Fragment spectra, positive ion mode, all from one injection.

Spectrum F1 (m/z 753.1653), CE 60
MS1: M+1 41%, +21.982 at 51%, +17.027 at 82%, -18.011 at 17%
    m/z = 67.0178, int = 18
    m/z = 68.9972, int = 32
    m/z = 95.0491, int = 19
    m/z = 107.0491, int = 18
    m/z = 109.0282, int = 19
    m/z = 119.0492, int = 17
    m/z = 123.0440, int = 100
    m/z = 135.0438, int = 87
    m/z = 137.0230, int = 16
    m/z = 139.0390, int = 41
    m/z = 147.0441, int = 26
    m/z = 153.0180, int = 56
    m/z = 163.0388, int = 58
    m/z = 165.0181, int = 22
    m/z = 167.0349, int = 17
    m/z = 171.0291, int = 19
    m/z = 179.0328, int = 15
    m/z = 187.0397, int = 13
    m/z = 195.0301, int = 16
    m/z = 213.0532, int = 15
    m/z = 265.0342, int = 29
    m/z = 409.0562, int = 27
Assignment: C36H33O18+; most likely C36H32O18 as [M+H]+. No structure assigned. RT 2.8 min.
Fragment ions: 67.0178 C4H3O+ | 68.9972 C3HO2+ | 95.0491 C6H7O+ | 107.0491 C7H7O+ | 109.0282 C6H5O2+ | 119.0492 C8H7O+ | 123.0440 C7H7O2+ | 135.0438 C8H7O2+ | 137.0230 C7H5O3+ | 139.0390 C7H7O3+ | 147.0441 C9H7O2+ | 153.0180 C7H5O4+ | 163.0388 C9H7O3+ | 165.0181 C8H5O4+ | 171.0291 C7H7O5+ | 179.0328 C9H7O4+ | 187.0397 C11H7O3+ | 265.0342 C12H9O7+ | 409.0562 C21H13O9+

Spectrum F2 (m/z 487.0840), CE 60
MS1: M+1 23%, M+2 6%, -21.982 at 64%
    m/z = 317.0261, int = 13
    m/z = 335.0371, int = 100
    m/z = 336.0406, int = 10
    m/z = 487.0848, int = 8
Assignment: Tentative composition C21H20NaO12+. RT 2.8 min.
Fragment ions: 317.0261 C13H10NaO8+ | 335.0371 C13H12NaO9+ | 487.0848 precursor

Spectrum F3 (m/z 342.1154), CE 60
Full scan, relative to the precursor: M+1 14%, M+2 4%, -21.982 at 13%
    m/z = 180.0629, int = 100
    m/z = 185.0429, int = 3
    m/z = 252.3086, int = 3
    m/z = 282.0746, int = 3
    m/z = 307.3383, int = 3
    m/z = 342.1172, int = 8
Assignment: Tentative composition C13H21NNaO8+. RT 2.7 min.
Fragment ions: 180.0629 C7H11NNaO3+ | 342.1172 precursor

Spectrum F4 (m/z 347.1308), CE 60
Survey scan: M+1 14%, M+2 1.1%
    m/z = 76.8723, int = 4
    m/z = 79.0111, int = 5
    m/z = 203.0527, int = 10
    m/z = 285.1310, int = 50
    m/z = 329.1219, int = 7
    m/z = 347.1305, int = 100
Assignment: Tentative composition C13H24NaO9+. RT 2.7 min.
Fragment ions: 203.0527 C6H12NaO6+ | 285.1310 C12H22NaO6+ | 347.1305 precursor

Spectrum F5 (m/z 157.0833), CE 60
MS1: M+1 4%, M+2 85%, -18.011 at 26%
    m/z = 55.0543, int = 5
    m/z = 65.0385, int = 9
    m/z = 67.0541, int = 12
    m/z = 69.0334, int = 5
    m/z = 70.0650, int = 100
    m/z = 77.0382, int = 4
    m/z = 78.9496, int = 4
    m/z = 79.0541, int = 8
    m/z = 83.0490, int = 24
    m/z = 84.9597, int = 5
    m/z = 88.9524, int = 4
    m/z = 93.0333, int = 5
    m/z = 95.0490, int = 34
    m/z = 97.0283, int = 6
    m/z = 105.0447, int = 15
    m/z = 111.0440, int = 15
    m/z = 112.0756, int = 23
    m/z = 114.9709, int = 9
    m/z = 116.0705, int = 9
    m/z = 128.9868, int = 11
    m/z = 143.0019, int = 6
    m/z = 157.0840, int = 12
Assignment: By mass alone: 116.0705 C5H10NO2+, 112.0756 C6H10NO+, 111.0440 C6H7O2+, 97.0283 C5H5O2+, 83.0490 C5H7O+. RT 2.7 min.

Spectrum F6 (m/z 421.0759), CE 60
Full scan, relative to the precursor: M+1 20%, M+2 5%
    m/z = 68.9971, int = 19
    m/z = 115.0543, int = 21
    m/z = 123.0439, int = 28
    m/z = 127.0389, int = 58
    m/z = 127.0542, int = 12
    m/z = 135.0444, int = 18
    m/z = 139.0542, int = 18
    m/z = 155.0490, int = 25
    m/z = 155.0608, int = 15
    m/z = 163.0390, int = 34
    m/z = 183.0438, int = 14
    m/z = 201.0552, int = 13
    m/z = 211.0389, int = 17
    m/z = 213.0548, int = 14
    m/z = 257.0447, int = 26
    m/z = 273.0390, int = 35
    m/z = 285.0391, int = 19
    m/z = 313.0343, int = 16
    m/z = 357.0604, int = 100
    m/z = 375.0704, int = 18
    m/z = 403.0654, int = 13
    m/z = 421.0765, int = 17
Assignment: C19H17O11+; most likely C19H16O11 as [M+H]+. No structure assigned. RT 2.9 min.
Fragment ions: 68.9971 C3HO2+ | 115.0543 C9H7+ | 123.0439 C7H7O2+ | 127.0389 C6H7O3+ | 127.0542 C10H7+ | 135.0444 C8H7O2+ | 139.0542 C11H7+ | 155.0490 C11H7O+ | 163.0390 C9H7O3+ | 183.0438 C12H7O2+ | 201.0552 C12H9O3+ | 211.0389 C13H7O3+ | 213.0548 C13H9O3+ | 257.0447 C14H9O5+ | 273.0390 C14H9O6+ | 285.0391 C15H9O6+ | 313.0343 C16H9O7+ | 357.0604 C18H13O8+ | 375.0704 C18H15O9+ | 403.0654 C19H15O10+ | 421.0765 precursor

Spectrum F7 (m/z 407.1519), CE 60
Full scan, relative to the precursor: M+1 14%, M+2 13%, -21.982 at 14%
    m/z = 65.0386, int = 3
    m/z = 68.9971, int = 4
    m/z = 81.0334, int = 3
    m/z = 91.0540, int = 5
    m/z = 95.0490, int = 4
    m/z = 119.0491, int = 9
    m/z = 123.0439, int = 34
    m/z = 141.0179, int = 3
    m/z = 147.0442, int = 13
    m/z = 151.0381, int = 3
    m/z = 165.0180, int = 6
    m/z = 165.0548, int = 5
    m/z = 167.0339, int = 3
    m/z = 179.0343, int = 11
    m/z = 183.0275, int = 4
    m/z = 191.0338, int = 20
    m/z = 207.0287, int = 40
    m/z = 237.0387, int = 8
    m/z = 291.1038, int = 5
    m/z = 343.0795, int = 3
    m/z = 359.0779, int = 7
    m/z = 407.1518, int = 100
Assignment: By mass alone: 141.0179 C6H5O4+, 123.0439 C7H7O2+, 95.0490 C6H7O+, 91.0540 C7H7+, 81.0334 C5H5O+, 65.0386 C5H5+. Formula candidates: C21H27O6S+ 0.33. RT 2.8 min.

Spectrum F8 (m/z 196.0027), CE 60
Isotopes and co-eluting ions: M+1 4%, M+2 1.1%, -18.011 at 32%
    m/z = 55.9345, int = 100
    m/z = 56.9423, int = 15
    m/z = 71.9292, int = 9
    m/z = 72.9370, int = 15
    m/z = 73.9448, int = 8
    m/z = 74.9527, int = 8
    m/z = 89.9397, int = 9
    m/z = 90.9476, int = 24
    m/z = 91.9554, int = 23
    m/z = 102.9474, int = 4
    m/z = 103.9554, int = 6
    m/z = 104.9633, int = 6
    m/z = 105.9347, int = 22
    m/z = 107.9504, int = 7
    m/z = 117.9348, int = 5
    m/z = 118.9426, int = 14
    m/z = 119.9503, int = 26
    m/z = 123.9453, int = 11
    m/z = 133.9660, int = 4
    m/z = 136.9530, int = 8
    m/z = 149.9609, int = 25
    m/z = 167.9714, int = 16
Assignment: Likely inorganic or metal-containing ion. RT 2.9 min.

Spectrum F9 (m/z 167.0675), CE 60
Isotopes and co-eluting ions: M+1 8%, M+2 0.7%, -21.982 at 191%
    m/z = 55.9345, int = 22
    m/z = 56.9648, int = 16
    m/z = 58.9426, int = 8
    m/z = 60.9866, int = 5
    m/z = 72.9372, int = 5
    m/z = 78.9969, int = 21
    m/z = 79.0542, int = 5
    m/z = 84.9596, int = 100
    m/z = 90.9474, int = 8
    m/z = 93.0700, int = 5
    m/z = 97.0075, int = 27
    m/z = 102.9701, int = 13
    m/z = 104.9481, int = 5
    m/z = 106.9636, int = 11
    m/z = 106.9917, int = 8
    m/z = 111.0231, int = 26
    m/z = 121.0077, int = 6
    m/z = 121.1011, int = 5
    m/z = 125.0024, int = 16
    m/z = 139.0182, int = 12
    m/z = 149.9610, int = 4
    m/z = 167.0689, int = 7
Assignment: Ion formula C7H12NaO3+; adduct and structure open. This ion alone may not settle the call. Some main peaks are unassigned, so the spectrum may be mixed. RT 2.9 min.

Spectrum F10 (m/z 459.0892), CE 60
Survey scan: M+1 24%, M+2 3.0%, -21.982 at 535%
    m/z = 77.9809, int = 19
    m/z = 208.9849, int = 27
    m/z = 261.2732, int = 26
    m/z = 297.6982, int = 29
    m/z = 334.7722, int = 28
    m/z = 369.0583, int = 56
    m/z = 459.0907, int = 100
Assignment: Tentative composition C20H20NaO11+. A better scan would help confirm this. RT 2.8 min.

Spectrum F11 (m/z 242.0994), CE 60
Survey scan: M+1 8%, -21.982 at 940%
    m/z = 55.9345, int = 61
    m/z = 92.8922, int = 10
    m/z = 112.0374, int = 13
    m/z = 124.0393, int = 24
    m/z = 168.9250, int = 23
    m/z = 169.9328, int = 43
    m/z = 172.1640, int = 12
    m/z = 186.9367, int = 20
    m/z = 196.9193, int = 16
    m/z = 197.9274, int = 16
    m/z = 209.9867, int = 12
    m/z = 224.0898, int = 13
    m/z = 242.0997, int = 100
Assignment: Likely inorganic or metal-containing ion. RT 2.7 min.

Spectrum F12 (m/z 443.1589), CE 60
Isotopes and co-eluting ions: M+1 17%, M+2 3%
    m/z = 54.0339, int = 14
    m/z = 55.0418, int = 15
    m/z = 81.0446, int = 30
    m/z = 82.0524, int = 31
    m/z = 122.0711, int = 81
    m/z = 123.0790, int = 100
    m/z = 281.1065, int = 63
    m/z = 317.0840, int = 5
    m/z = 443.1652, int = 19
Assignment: Tentative composition C18H27N4O7S+. RT 2.8 min.
Chance of each structure for C18H26N4O7S [M+H]+: Cc1ncc(Cn2c(C)c(CCOC3OC(CO)C(O)C(O)C3O)sc2=O)c(N)n1 (in silico), p=17% | none of these, p=83%
Fragment ions: 54.0339 C3H4N+ | 81.0446 C4H5N2+ | 122.0711 C6H8N3+ | 123.0790 C6H9N3+• | 281.1065 C12H17N4O2S+

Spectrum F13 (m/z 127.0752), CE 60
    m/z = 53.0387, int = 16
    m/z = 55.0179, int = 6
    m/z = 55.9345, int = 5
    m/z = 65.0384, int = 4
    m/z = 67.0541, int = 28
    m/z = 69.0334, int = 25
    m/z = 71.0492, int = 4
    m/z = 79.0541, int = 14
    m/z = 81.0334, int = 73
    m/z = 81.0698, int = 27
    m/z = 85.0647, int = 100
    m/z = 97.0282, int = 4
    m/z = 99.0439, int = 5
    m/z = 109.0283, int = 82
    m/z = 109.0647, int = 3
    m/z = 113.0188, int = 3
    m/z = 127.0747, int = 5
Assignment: C7H11O2+; most likely C7H10O2 as [M+H]+. No structure assigned. The spectrum may be mixed. RT 2.9 min.
Fragment ions: 53.0387 C4H5+ | 55.0179 C3H3O+ | 65.0384 C5H5+ | 67.0541 C5H7+ | 69.0334 C4H5O+ | 79.0541 C6H7+ | 81.0334 C5H5O+ | 81.0698 C6H9+ | 85.0647 C5H9O+ | 97.0282 C5H5O2+ | 99.0439 C5H7O2+ | 127.0747 precursor

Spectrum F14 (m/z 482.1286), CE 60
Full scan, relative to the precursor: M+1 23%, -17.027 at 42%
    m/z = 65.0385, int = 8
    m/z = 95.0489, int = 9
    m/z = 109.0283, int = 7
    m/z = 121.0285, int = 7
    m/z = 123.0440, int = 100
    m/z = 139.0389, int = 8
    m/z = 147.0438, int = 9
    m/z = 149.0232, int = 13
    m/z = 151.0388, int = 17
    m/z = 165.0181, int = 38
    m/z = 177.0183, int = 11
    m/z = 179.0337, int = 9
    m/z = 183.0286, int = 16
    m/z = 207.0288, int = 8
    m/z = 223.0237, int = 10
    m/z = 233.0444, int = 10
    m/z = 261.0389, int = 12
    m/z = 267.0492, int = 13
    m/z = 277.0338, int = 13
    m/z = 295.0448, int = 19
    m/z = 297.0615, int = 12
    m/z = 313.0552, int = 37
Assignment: C21H24NO12+; most likely C21H20O12 as [M+NH4]+. No structure assigned. A better scan would help confirm this. RT 2.8 min.
Fragment ions: 65.0385 C5H5+ | 95.0489 C6H7O+ | 109.0283 C6H5O2+ | 121.0285 C7H5O2+ | 123.0440 C7H7O2+ | 139.0389 C7H7O3+ | 147.0438 C9H7O2+ | 149.0232 C8H5O3+ | 151.0388 C8H7O3+ | 165.0181 C8H5O4+ | 177.0183 C9H5O4+ | 179.0337 C9H7O4+ | 183.0286 C8H7O5+ | 207.0288 C10H7O5+ | 223.0237 C10H7O6+ | 233.0444 C12H9O5+ | 261.0389 C13H9O6+ | 267.0492 C12H11O7+ | 277.0338 C13H9O7+ | 295.0448 C13H11O8+ | 313.0552 C13H13O9+

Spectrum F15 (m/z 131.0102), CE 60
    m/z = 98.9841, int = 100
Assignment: Likely inorganic or metal-containing ion. The spectrum may be mixed. RT 2.9 min.

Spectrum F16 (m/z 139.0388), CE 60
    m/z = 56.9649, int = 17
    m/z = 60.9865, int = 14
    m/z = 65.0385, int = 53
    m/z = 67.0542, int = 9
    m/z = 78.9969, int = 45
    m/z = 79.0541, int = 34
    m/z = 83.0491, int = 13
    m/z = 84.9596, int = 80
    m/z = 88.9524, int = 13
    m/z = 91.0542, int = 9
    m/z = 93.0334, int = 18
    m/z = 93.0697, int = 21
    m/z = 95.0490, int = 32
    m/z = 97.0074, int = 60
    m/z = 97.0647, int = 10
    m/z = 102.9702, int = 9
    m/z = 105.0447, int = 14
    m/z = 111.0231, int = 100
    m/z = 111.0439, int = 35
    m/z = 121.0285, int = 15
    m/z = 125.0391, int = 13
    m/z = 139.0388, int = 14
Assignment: Tentative composition C7H7O3+. Some main peaks are unassigned, so the spectrum may be mixed. The spectrum may be mixed. RT 2.7 min.

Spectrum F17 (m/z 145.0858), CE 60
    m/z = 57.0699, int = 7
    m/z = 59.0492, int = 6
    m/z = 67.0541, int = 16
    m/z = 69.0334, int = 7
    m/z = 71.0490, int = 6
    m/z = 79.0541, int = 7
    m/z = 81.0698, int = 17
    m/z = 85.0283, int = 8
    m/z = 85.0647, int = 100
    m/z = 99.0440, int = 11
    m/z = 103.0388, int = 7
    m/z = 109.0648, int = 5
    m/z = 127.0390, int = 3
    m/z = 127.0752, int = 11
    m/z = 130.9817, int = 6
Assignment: C7H13O3+; most likely C7H12O3 as [M+H]+. No structure assigned. The spectrum may be mixed. RT 2.9 min.
Fragment ions: 57.0699 C4H9+ | 59.0492 C3H7O+ | 67.0541 C5H7+ | 69.0334 C4H5O+ | 71.0490 C4H7O+ | 79.0541 C6H7+ | 81.0698 C6H9+ | 85.0283 C4H5O2+ | 85.0647 C5H9O+ | 99.0440 C5H7O2+ | 103.0388 C4H7O3+ | 109.0648 C7H9O+ | 127.0752 C7H11O2+

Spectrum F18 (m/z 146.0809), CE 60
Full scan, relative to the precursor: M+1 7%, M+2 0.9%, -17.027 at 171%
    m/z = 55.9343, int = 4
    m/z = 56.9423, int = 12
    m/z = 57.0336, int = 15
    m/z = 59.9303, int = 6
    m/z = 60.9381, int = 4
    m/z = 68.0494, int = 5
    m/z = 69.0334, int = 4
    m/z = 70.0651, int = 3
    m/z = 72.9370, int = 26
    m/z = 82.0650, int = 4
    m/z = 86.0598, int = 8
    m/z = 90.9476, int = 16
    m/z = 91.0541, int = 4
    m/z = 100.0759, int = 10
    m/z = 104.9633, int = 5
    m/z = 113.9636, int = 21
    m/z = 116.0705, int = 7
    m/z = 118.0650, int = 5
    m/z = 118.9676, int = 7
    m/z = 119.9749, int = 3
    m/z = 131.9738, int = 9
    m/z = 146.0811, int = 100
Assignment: Tentative composition C6H12NO3+. RT 2.7 min.

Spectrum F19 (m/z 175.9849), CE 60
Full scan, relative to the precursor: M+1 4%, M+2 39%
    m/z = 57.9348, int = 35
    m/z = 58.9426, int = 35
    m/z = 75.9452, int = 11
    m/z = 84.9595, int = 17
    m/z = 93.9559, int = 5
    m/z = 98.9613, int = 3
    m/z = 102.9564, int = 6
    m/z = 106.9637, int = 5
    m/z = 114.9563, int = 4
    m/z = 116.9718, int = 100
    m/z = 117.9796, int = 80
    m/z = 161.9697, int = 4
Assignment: Likely inorganic or metal-containing ion. RT 2.9 min.

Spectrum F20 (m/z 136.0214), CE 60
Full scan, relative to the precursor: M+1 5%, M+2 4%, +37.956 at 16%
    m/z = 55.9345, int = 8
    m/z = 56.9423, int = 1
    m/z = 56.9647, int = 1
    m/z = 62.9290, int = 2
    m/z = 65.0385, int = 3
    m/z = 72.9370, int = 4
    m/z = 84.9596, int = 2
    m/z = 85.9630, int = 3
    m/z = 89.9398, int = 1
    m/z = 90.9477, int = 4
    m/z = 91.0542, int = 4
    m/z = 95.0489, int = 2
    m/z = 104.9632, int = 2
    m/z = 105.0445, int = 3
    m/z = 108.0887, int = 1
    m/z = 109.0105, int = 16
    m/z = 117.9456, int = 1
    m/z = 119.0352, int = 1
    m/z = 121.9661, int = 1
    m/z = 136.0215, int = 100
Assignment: Ion formula C7H6NS+; adduct and structure open. RT 2.7 min.

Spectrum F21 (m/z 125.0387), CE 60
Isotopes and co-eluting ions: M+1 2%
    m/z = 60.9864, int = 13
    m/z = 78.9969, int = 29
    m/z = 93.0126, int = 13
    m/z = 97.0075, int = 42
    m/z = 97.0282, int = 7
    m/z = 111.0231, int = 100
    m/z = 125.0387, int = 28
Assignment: Reads as aluminium adduct ion (AlC2H10O4+). RT 2.9 min.

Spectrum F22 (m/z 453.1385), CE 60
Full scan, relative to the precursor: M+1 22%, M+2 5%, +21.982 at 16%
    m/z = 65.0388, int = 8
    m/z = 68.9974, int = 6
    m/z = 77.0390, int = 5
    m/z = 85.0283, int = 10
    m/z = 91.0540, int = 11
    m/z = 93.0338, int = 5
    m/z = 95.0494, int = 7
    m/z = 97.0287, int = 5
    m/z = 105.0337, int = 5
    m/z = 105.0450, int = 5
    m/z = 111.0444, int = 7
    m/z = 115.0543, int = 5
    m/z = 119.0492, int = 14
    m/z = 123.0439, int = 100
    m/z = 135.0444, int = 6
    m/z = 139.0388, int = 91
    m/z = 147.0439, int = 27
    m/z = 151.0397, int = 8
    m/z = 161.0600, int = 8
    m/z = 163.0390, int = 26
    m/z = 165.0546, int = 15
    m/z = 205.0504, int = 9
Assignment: [M+H]+ of C21H24O11; a weak lead is Catechin 7-O-glucopyranoside, OCC1OC(Oc2cc(O)c3c(c2)OC(c2ccc(O)c(O)c2)C(O)C3)C(O)C(O)C1O or something close to it. Likely class: Flavonoids. RT 2.8 min.
Chance of each structure for C21H24O11 [M+H]+: Catechin 7-O-glucopyranoside, OCC1OC(Oc2cc(O)c3c(c2)OC(c2ccc(O)c(O)c2)C(O)C3)C(O)C(O)C1O, p=9% | Catechin-5-O-glucoside, OCC1OC(Oc2cc(O)cc3c2CC(O)C(c2ccc(O)c(O)c2)O3)C(O)C(O)C1O, p=5% | none of these, p=86%
Fragment ions: 65.0388 C5H5+ | 68.9974 C3HO2+ | 77.0390 C6H5+ | 85.0283 C4H5O2+ | 91.0540 C7H7+ | 93.0338 C6H5O+ | 95.0494 C6H7O+ | 97.0287 C5H5O2+ | 105.0337 C7H5O+ | 111.0444 C6H7O2+ | 115.0543 C9H7+ | 119.0492 C8H7O+ | 123.0439 C7H7O2+ | 135.0444 C8H7O2+ | 139.0388 C7H7O3+ | 147.0439 C9H7O2+ | 151.0397 C8H7O3+ | 161.0600 C10H9O2+ | 163.0390 C9H7O3+ | 165.0546 C9H9O3+

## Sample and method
Organism or sample type: Quercus ilex
Instrument: Thermo Q Exactive Orbitrap
Method: positive mode
Time: day 12
Treatment: control (watered, not inoculated)
Material: leaf
This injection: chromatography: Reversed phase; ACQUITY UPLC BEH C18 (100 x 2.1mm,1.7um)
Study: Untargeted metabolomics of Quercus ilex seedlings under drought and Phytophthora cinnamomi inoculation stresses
